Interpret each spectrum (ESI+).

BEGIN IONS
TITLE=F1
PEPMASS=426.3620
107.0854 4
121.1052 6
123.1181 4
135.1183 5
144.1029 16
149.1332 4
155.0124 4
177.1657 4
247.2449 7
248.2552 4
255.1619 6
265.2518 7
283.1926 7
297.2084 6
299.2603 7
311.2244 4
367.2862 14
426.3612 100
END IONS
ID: Mass differences fit C3H9N to 367.2862. Low-mass fragments fit 107.0854 C8H11+. Retention 7.2 min.

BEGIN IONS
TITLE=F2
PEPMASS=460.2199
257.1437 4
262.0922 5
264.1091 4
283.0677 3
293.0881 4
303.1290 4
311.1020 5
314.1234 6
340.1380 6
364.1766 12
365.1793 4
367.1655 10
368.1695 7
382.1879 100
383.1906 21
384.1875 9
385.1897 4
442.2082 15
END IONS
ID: Formula candidates: C25H31N3NaO4+, score 0.12. Mass differences fit H2O to 442.2082. Retention 7.2 min.

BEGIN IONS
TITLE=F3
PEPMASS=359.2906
95.0838 24 C7H11+
107.0843 58 C8H11+
109.0999 30 C8H13+
121.1000 58 C9H13+
123.1150 23 C9H15+
135.1146 100
147.1149 29 C11H15+
149.1306 84 C11H17+
153.0882 25
161.1303 22
163.1469 43 C12H19+
177.1613 28
181.1194 22
187.1469 26 C14H19+
195.1354 31 C12H19O2+
249.1798 31
323.2706 29 C24H35+
359.2904 49 C24H39O2+ precursor
END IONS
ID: The ion is C24H39O2+. Retention 7.2 min.

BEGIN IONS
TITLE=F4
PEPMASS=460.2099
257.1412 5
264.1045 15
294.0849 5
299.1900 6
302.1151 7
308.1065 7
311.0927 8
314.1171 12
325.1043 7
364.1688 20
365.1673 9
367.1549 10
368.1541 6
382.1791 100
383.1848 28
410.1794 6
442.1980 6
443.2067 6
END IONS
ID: Formula candidates: C20H34N3O7S+, score 0.15. Retention 7.2 min.

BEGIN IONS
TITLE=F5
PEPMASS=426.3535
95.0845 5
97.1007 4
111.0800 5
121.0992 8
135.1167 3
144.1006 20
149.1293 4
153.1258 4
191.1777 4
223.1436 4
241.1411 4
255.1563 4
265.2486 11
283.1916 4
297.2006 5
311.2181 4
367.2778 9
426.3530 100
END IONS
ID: Mass differences fit C3H9N to 367.2778. Low-mass fragments fit 135.1167 C10H15+, 97.1007 C7H13+, 95.0845 C7H11+. Retention 7.2 min.

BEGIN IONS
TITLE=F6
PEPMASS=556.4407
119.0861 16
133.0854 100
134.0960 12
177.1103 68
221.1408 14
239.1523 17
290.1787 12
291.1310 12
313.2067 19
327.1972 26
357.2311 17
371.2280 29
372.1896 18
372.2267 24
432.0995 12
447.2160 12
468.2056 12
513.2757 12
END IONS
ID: Ion C28H62NO9+, likely [M+NH4]+ of C28H58O9; structure open. Retention 7.5 min.

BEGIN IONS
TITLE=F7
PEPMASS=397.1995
95.0513 11
105.0717 20
107.0853 100 C8H11+
111.0430 11 C6H7O2+
115.9587 12
119.0848 45 C9H11+
129.0538 11 C6H9O3+
133.0645 52 C9H9O+
133.0989 13
134.0665 10
135.0803 84 C9H11O+
136.0844 23
157.0962 9
173.0966 9
207.0996 37 C12H15O3+
208.1043 13
263.1257 12 C15H19O4+
356.1956 11 C22H28O4+•
END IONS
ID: Tentative composition C24H29O5+. This scan alone may not settle the call. Retention 7.4 min.

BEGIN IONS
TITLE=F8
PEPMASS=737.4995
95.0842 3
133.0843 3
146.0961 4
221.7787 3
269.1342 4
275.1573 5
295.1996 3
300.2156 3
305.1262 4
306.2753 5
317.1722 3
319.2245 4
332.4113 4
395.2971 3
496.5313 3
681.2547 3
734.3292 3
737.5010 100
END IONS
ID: Tentative composition C36H74NaO13+. This ion alone may not settle the call. Retention 7.3 min.

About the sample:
Organism or sample type: Homo sapiens
Acquired on: maXis
Preparation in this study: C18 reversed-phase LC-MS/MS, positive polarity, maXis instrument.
Run details: material: stool; method: C18 LC-MS/MS, positive mode, maXis; clinical group: inflammatory bowel disease
Dataset: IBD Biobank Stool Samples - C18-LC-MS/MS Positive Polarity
